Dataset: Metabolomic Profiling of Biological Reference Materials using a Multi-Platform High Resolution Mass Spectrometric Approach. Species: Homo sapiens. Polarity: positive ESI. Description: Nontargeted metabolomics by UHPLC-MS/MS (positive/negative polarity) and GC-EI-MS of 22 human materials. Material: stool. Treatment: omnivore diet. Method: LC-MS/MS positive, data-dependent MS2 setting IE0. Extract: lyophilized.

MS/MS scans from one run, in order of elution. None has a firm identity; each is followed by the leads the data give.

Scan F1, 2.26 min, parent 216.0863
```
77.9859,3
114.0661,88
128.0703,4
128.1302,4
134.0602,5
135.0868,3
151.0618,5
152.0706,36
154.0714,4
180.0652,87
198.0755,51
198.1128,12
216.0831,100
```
Mass differences fit H2O to 198.0755, 2 H2O to 180.0652, CH2O2 + H2O to 152.0706. Fragments with one fitting formula: 152.0706 C8H10NO2+, 114.0661 C4H8N3O+.

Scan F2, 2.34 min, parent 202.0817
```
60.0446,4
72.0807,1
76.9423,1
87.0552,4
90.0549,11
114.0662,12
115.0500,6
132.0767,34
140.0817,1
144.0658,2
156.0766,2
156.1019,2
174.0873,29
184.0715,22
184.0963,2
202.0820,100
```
Mass differences fit H2O to 184.0715, CO to 174.0873. Fragments with one fitting formula: 174.0873 C6H12N3O3+, 156.0766 C6H10N3O2+, 144.0658 C6H10NO3+, 115.0500 C4H7N2O2+, 114.0662 C4H8N3O+, 90.0549 C3H8NO2+, 87.0552 C3H7N2O+, 60.0446 C2H6NO+.

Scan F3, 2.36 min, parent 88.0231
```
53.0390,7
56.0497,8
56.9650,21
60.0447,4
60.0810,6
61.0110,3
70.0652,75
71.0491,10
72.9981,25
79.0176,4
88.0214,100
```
Fragments with one fitting formula: 56.0497 C3H6N+.

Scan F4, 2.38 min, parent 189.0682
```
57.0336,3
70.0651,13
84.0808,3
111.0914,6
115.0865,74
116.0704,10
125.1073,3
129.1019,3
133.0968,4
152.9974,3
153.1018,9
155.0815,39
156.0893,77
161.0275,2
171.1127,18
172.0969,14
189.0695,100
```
Mass differences fit H2S to 155.0815. Fragments with one fitting formula: 155.0815 C7H11N2O2+, 116.0704 C5H10NO2+, 115.0865 C5H11N2O+, 111.0914 C6H11N2+, 70.0651 C4H8N+. Formula candidates: C7H13N2O2S+ (score 0.40, explains 75%).

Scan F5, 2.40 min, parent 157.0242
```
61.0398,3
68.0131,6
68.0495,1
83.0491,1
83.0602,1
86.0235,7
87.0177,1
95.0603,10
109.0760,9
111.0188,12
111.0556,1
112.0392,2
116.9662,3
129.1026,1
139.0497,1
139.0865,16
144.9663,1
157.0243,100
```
Composition C5H5N2O4+; not identified further. This scan alone may not settle the call.

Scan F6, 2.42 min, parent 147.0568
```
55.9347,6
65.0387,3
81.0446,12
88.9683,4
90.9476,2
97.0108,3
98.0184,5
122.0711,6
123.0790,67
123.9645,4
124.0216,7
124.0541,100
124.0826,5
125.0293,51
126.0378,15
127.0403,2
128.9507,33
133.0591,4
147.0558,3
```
Fragments with one fitting formula: 81.0446 C4H5N2+.

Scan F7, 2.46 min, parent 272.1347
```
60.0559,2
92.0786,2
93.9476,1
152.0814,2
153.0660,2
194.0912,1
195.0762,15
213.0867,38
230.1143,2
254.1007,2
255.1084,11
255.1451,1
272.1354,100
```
Ion C10H18N5O4+, likely [M+H]+ of C10H17N5O4; structure open. Class: Carboxylic acids and derivatives.
Candidates for C10H17N5O4 [M+H]+, with the chance of each: cyclo(L-arginyl-aspartyl), N=C(N)NCCCC1NC(=O)C(CC(=O)O)NC1=O: 0.30 | something else: 0.70
Fragment ions: 152.0814 C7H10N3O+ | 153.0660 C7H9N2O2+ | 195.0762 C9H11N2O3+ (CH7N3O lost) | 213.0867 C9H13N2O4+ (CH5N3 lost) | 255.1084 C10H15N4O4+ (NH3 lost) | 272.1354 C10H18N5O4+ (precursor)

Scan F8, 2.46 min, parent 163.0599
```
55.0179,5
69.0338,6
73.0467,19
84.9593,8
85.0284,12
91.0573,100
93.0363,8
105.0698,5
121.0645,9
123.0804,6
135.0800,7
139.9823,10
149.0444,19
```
Composition C6H11O5+; not identified further. This scan alone may not settle the call. Much of the strong signal is not assigned to this ion.

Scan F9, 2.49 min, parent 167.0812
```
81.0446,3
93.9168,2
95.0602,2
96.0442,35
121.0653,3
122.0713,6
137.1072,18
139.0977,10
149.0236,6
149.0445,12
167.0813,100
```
Ion C8H11N2O2+, likely [M+H]+ of C8H10N2O2; structure open.

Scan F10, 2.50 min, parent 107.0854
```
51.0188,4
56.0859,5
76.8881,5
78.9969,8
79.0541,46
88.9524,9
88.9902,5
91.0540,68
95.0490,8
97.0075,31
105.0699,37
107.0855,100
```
Composition C8H11+; not identified further. This scan alone may not settle the call.
Fragment ions: 79.0541 C6H7+ (C2H4 lost) | 91.0540 C7H7+ (CH4 lost) | 107.0855 C8H11+ (precursor)

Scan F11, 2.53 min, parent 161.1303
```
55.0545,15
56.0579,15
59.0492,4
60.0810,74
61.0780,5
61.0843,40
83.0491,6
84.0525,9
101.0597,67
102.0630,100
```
Fragments with one fitting formula: 101.0597 C5H9O2+, 60.0810 C3H10N+, 55.0545 C4H7+.

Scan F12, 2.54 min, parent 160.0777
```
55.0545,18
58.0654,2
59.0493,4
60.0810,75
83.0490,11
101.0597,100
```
Fragments with one fitting formula: 83.0490 C5H7O+, 60.0810 C3H10N+, 55.0545 C4H7+.

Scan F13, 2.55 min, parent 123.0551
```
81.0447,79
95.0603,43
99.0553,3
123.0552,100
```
[M+H-H2O]+ of C6H8N2O2, probably imidazole propionate, O=C(O)CCc1c[nH]cn1. Class: Azoles.
Candidates for C6H8N2O2 [M+H-H2O]+, with the chance of each: imidazole propionate, O=C(O)CCc1c[nH]cn1: 0.81 | something else: 0.19
Fragment ions: 81.0447 C4H5N2+ (C2H2O lost) | 95.0603 C5H7N2+ (CO lost) | 123.0552 C6H7N2O+ (precursor)

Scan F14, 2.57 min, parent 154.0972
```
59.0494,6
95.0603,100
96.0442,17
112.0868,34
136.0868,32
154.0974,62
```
[M+H]+ of C7H11N3O, probably N-Acetylhistamine, CC(=O)NCCc1c[nH]cn1.
Candidates for C7H11N3O [M+H]+, with the chance of each: N-Acetylhistamine, CC(=O)NCCc1c[nH]cn1: 0.87 | something else: 0.13
Fragment ions: 59.0494 C3H7O+ (C4H5N3 lost) | 95.0603 C5H7N2+ (C2H5NO lost) | 96.0442 C5H6NO+ (C2H6N2 lost) | 112.0868 C5H10N3+ (C2H2O lost) | 136.0868 C7H10N3+ (H2O lost) | 154.0974 C7H12N3O+ (precursor)

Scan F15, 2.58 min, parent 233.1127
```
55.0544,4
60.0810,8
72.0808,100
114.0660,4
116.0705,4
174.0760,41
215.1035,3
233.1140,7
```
Tentatively H-val-asp-oh, CC(C)C(N)C(=O)NC(CC(=O)O)C(=O)O or a related isomer (C9H16N2O5, [M+H]+). Class: Carboxylic acids and derivatives.
Candidates for C9H16N2O5 [M+H]+, with the chance of each: H-val-asp-oh, CC(C)C(N)C(=O)NC(CC(=O)O)C(=O)O: 0.68 | something else: 0.32
Fragment ions: 60.0810 C3H10N+ | 72.0808 C4H10N+ | 116.0705 C5H10NO2+ | 174.0760 C7H12NO4+ (C2H5NO lost) | 233.1140 C9H17N2O5+ (precursor)

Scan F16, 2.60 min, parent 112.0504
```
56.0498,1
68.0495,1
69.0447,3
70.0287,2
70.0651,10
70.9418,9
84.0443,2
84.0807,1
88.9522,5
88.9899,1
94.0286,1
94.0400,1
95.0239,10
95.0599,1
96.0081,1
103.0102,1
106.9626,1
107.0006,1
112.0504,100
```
Ion C4H6N3O+, likely [M+H]+ of C4H5N3O; structure open.

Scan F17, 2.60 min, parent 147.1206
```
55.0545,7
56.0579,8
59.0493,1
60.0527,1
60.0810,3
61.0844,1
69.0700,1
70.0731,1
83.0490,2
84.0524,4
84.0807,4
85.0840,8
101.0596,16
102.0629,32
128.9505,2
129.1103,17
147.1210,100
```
Composition C7H16NO2+; not identified further. The selected precursor is its M+1 isotope peak.

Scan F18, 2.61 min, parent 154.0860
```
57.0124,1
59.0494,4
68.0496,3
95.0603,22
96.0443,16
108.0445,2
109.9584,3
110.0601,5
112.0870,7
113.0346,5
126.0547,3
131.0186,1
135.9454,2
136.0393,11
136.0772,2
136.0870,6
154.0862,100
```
Ion formula probably C8H12NO2+. This scan alone may not settle the call.

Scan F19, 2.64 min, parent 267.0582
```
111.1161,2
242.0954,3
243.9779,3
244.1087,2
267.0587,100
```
Composition C9H12N2NaO6+; not identified further. Another ion of the same compound would help confirm this.

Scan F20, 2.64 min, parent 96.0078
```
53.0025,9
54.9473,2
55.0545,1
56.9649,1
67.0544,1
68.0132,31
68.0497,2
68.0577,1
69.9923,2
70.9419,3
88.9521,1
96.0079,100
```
Ion C4H2NO2+, likely [M+H]+ of C4HNO2; structure open.
Candidates for C4HNO2 [M+H]+, with the chance of each: prop-2-ynoyl isocyanate, C#CC(=O)N=C=O: 0.38 | 3,4-didehydropyrrole-2,5-dione, O=C1C#CC(=O)N1: 0.04 | something else: 0.58
Fragment ions: 53.0025 C3HO+ (HNCO lost) | 68.0132 C3H2NO+ (CO lost) | 69.9923 C2NO2+ (C2H2 lost) | 96.0079 C4H2NO2+ (precursor)

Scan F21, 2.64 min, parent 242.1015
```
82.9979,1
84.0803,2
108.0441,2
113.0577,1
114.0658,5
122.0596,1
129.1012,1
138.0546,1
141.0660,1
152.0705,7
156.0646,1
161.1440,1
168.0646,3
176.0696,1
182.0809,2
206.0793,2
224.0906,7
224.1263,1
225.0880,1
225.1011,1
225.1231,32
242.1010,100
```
Mass differences fit H2O to 224.0906. Fragments with one fitting formula: 152.0705 C8H10NO2+, 114.0658 C4H8N3O+, 108.0441 C6H6NO+, 84.0803 C5H10N+.

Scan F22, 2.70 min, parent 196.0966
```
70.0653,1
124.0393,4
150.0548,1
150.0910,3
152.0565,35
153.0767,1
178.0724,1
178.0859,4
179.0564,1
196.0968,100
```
Composition C10H14NO3+; not identified further. This scan alone may not settle the call.
